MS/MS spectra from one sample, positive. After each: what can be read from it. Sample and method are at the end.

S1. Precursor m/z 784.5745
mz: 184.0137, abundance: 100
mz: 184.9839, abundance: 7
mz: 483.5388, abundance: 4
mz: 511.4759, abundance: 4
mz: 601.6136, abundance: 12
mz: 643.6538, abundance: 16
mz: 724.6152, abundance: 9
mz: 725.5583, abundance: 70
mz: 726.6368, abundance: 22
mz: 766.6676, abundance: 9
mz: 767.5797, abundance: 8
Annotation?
Ion formula probably C42H84NNaO8P+. Another ion of the same compound would help confirm this. Eluted at 4912 s.

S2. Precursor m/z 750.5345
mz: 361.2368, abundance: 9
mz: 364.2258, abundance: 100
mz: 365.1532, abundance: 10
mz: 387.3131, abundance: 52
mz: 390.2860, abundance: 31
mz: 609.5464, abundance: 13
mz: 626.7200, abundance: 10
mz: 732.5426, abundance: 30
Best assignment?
The ion is C43H77NO7P+. Likely class: Glycerophospholipids. A better scan would help confirm this. Eluted at 4913 s.
Peak assignments: 361.2368: C22H33O4+; 364.2258: C24H30NO2+

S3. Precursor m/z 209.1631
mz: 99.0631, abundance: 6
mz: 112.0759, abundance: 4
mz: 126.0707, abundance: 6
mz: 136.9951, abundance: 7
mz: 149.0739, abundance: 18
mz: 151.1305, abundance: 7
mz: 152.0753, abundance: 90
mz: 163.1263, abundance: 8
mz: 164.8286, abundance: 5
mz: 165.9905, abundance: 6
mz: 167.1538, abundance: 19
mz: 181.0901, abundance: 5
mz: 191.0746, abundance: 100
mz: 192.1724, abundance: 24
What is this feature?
The ion is C12H21N2O+. A better scan would help confirm this. Much of the strong signal is not assigned to this ion. Eluted at 4915 s.

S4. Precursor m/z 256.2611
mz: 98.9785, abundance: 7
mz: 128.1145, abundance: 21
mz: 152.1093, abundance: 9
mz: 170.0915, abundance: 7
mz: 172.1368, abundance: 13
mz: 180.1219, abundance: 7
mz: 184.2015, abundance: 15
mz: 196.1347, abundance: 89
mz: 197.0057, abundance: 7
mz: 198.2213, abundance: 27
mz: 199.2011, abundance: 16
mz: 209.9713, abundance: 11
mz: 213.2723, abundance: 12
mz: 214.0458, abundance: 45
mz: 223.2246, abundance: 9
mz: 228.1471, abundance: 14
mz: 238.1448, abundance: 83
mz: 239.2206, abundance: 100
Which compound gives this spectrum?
Ion formula probably C16H34NO+. Much of the strong signal is not assigned to this ion. Eluted at 4942 s.

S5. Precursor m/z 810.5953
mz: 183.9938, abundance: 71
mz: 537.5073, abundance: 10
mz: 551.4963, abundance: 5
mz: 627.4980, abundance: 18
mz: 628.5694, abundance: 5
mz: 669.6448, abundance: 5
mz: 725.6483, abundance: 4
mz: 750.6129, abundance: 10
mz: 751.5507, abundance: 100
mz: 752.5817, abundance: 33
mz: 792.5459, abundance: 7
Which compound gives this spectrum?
The ion is C46H85NO8P+. Eluted at 4951 s.

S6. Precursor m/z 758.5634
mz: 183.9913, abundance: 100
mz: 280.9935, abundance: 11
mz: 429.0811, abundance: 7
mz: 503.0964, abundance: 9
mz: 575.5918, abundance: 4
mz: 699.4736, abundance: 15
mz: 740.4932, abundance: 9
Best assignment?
Ion formula probably C42H81NO8P+. Eluted at 4957 s.
Peak assignments: 183.9913: C7H5O4P+•

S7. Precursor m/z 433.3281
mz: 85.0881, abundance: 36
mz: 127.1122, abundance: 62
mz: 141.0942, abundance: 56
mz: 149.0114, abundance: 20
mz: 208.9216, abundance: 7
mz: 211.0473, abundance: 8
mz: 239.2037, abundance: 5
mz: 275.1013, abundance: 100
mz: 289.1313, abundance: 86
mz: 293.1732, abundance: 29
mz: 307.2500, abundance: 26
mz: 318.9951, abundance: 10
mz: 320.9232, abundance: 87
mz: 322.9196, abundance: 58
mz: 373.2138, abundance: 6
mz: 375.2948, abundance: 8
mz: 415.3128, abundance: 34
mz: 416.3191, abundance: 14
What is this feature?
Ion formula probably C27H45O4+. Much of the strong signal is not assigned to this ion. Eluted at 4968 s.

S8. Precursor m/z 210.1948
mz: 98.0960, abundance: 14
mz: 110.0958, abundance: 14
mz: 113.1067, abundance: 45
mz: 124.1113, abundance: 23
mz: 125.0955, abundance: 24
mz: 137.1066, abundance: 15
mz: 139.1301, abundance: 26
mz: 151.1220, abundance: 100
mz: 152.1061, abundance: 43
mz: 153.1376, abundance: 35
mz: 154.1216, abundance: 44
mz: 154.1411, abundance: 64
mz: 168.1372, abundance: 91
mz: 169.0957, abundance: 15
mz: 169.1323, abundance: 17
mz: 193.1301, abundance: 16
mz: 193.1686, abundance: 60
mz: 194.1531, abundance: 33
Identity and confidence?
The ion is C12H24N3+. A better scan would help confirm this. Much of the strong signal is not assigned to this ion. Eluted at 4968 s.

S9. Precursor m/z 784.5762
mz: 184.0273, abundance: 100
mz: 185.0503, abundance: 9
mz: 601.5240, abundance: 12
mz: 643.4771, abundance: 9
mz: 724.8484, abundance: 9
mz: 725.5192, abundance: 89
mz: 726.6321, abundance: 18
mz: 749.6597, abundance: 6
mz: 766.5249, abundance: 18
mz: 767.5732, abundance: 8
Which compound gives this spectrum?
A weak lead: PC 34:0, C42H84NO8P, [M+Na]+. Eluted at 5005 s.

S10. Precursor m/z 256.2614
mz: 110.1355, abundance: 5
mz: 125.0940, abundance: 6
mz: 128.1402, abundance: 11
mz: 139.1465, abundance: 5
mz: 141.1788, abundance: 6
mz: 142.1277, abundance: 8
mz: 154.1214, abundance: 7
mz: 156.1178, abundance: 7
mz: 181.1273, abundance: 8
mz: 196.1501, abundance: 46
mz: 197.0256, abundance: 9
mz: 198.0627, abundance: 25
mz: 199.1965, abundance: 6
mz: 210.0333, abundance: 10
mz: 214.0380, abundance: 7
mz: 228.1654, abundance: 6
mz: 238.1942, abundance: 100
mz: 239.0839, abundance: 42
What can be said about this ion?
Ion formula probably C16H34NO+. Much of the strong signal is not assigned to this ion. Eluted at 5007 s.

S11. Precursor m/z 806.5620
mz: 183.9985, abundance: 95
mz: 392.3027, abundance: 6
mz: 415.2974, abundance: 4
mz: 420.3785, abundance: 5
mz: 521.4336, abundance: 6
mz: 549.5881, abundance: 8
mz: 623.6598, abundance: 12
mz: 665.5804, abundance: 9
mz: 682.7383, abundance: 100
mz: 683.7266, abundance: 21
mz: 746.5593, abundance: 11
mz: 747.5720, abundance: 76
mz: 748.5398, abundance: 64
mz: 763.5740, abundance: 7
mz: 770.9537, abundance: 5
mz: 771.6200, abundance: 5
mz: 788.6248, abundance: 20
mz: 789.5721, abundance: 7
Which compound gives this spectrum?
Ion formula probably C46H81NO8P+. Eluted at 5008 s.

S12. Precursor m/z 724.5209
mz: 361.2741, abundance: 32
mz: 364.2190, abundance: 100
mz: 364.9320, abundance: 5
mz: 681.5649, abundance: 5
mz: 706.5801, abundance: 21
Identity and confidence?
The ion is C41H75NO7P+. A better scan would help confirm this. Eluted at 5038 s.

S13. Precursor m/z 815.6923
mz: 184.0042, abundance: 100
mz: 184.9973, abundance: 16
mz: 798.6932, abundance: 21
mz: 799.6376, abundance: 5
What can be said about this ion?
Ion formula probably C47H96N2O6P+. Eluted at 5040 s.

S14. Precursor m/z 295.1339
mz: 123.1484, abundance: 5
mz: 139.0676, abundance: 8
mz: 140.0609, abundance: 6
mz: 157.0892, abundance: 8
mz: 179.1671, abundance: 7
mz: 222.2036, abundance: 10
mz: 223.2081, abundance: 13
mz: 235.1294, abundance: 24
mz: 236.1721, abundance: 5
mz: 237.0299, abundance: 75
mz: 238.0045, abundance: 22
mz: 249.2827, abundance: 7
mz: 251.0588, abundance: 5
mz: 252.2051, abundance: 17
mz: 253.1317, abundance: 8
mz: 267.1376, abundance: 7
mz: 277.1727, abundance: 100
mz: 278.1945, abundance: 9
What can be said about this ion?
Likely siloxane background ion. A better scan would help confirm this. Eluted at 5041 s.

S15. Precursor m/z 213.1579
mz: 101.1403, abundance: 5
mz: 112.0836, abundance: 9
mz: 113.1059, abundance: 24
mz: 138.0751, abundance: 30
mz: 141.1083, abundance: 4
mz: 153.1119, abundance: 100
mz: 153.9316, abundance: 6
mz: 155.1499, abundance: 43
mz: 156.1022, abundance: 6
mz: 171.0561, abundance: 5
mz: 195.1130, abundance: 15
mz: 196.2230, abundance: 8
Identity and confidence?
The ion is C11H21N2O2+. A better scan would help confirm this. Much of the strong signal is not assigned to this ion. Eluted at 5044 s.

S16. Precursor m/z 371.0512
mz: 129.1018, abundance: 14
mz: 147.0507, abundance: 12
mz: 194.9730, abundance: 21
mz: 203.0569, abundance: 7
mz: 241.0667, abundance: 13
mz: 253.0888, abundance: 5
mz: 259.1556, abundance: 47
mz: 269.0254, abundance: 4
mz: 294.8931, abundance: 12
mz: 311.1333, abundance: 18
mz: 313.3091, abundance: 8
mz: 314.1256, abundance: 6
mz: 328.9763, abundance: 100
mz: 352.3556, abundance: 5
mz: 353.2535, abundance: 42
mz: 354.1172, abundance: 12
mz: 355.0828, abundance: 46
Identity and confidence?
Likely metal adduct ion. A better scan would help confirm this. Eluted at 5058 s.

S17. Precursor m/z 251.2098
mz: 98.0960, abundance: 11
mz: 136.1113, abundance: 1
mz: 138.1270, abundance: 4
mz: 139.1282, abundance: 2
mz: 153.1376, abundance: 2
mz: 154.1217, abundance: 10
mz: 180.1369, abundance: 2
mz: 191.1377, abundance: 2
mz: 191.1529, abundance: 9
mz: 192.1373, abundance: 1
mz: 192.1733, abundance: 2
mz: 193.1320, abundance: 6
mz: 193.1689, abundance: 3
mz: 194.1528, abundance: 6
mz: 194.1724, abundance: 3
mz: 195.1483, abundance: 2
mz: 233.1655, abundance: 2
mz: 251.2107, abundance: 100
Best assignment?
Precursor loses C4H8 to 195.1483, C3H9N to 192.1373. Low-mass fragments fit 154.1217 C9H16NO+, 153.1376 C9H17N2+, 138.1270 C9H16N+, 136.1113 C9H14N+, 98.0960 C6H12N+. Formula candidates: C15H27N2O+, score 0.49. Eluted at 5065 s.

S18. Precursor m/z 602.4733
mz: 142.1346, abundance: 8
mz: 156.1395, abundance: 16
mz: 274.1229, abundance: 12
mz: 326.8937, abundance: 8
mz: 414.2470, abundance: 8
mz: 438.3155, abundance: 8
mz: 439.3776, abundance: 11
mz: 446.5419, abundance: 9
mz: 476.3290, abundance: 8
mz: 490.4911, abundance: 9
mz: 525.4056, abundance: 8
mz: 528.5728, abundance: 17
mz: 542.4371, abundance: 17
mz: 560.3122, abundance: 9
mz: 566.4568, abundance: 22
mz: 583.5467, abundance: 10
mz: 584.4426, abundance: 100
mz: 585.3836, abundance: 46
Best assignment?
Ion formula probably C37H64NO5+. A better scan would help confirm this. Eluted at 5067 s.

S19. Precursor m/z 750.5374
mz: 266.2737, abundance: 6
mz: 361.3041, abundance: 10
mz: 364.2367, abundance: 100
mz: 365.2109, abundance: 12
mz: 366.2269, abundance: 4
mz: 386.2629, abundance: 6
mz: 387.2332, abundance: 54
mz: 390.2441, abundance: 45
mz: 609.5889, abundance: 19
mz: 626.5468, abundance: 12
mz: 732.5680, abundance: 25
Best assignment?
A weak lead: PE 38:4, C43H78NO8P, [M+H-H2O]+. Eluted at 5073 s.
Peak assignments: 386.2629: C17H41NO6P+; 626.5468: C41H72NO3+

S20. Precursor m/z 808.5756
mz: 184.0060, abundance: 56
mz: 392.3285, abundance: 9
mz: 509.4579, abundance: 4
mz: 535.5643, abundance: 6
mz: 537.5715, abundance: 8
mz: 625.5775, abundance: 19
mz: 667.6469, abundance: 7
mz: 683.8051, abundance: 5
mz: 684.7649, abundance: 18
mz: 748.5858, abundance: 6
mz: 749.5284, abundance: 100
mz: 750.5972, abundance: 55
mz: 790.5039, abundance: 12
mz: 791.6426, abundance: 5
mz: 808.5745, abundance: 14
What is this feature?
A weak lead: PC 36:2, C44H84NO8P, [M+Na]+. Another ion of the same compound would help confirm this. Eluted at 5074 s.
Peak assignments: 392.3285: C28H42N+; 749.5284: C41H77NNaO7P+•; 808.5745: precursor

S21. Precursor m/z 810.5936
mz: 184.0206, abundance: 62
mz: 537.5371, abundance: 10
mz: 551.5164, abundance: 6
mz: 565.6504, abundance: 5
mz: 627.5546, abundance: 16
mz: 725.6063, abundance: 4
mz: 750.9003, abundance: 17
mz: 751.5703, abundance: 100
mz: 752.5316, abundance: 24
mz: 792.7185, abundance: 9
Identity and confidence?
Ion formula probably C46H85NO8P+. A better scan would help confirm this. Eluted at 5089 s.

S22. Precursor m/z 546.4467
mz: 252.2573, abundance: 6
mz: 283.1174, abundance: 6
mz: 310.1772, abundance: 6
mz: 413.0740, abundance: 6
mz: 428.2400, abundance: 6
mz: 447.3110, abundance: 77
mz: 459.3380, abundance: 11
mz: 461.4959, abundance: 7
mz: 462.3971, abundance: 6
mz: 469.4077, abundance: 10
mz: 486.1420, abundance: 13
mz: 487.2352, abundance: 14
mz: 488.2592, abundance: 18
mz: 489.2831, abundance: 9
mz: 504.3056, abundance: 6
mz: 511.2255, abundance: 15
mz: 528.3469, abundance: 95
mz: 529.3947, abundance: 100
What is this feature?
Ion formula probably C34H60NO4+. A better scan would help confirm this. Much of the strong signal is not assigned to this ion. Eluted at 5100 s.

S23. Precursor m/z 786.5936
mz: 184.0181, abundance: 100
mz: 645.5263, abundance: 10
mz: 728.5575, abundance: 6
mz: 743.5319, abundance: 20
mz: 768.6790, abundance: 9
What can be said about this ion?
Ion formula probably C44H85NO8P+. Much of the strong signal is not assigned to this ion. Eluted at 5102 s.

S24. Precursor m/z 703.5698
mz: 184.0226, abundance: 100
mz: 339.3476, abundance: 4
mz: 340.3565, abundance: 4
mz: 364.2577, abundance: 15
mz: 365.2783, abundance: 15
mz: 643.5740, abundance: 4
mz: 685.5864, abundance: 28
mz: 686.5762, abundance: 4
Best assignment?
Formula candidates: C39H80N2O6P+, score 0.19. Eluted at 5105 s.

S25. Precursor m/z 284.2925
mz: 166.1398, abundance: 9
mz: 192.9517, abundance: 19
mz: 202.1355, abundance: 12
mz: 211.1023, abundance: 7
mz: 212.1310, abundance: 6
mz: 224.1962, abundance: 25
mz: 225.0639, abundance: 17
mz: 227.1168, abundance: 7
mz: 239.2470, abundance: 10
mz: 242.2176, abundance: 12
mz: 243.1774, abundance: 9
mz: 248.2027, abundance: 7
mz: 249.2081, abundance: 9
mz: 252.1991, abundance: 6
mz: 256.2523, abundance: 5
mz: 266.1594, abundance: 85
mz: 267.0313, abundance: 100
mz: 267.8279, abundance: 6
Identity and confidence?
Ion formula probably C18H38NO+. Much of the strong signal is not assigned to this ion. Eluted at 5116 s.

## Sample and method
Sample origin: Mus musculus
Method: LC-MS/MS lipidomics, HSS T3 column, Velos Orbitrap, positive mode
Strain: C57BL/6J
Material: lung
Study: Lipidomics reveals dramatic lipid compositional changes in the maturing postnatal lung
